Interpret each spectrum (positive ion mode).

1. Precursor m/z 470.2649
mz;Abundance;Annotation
345.181;10000;C19H25N2O4+
260.128;7646;C15H18NO3+
410.243;2361;C24H32N3O3+ (C2H4O2 lost)
467.199;2305;
285.159;2264;C17H21N2O2+
353.162;1868;C21H23NO4+•
327.170;1610;C19H23N2O3+
173.050;1201;
178.086;1171;C10H12NO2+
143.017;1125;
452.253;1121;C26H34N3O4+ (H2O lost)
343.248;1056;
262.800;822;
190.242;798;
467.319;640;
348.923;627;
341.716;591;
385.211;576;C22H29N2O4+ (C4H7NO lost)
199.848;559;
341.660;555;
314.752;548;
284.886;458;
143.026;453;
428.345;428;
251.195;424;C11H27N2O4+
236.760;424;
278.092;377;
207.991;375;
279.344;372;
141.842;352;
Interpretation: Best ion formula, uncertain: C26H36N3O5+. Retention 467 s.

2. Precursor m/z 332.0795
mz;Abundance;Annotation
156.047;10000;C7H10NOS+
108.044;1232;C6H6NO+
190.201;486;
143.024;473;
262.813;371;
190.242;345;
190.222;328;
199.849;275;
257.112;258;
314.726;256;
156.970;210;
Interpretation: Best ion formula, uncertain: C13H18NO7S+. Retention 119 s.

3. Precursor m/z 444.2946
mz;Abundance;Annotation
426.284;10000;C23H40NO6+ (H2O lost)
253.107;1656;
343.249;1420;C22H33NO2+•
143.032;1376;
190.235;1373;
262.801;1332;
349.200;1140;C20H29O5+ (C3H13NO2 lost)
367.210;1083;C20H31O6+ (C3H11NO lost)
348.942;1049;
190.205;944;
307.676;939;
156.979;862;
199.850;861;
314.724;772;
247.168;694;
314.883;599;
319.924;565;
167.001;554;
236.941;541;
214.961;540;
Interpretation: Best ion formula, uncertain: C23H42NO7+. Retention 436 s.

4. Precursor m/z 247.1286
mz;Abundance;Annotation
201.123;10000;C9H17N2O3+ (CH2O2 lost)
229.118;1628;C10H17N2O4+ (H2O lost)
190.221;1155;
143.021;1055;
136.076;895;C8H10NO+
199.852;737;
190.202;735;
70.921;734;
156.968;723;
190.181;687;
76.914;662;
60.090;604;
85.083;546;
75.998;501;
68.956;495;
173.972;477;
84.992;449;C3HO3+
105.099;446;
190.246;436;
57.951;427;
Interpretation: Likely formula C10H18N2O5 ([M+H]+, ion C10H19N2O5+). Retention 203 s.

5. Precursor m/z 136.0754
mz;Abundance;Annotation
91.054;10000;C7H7+ (CH3NO lost)
119.049;1813;C8H7O+ (NH3 lost)
108.044;1002;C6H6NO+ (C2H4 lost)
51.910;925;
70.921;681;
129.047;616;
97.035;615;
129.023;572;
124.026;525;
115.837;521;
Interpretation: The ion is C8H10NO+. A better scan would help confirm this. Retention 299 s.

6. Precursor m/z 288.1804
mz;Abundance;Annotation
229.107;10000;C11H17O5+ (C3H9N lost)
85.064;4275;C5H9O+
127.075;2495;C7H11O2+
145.085;2305;C7H13O3+
191.774;581;
178.072;575;C6H12NO5+
262.801;552;
270.133;458;
85.029;446;C4H5O2+
190.246;442;
199.848;411;
173.101;397;
170.973;351;
103.849;338;
251.255;338;
121.002;302;
108.143;289;
65.013;284;
69.972;280;
235.979;271;
Interpretation: The ion is C14H26NO5+. A better scan would help confirm this. Retention 254 s.

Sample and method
Sample origin: Homo sapiens
Instrument: LTQ Orbitrap
Time: 24 h
Material: urine
Method: positive ionization, DDA, LTQ Orbitrap
Treatment: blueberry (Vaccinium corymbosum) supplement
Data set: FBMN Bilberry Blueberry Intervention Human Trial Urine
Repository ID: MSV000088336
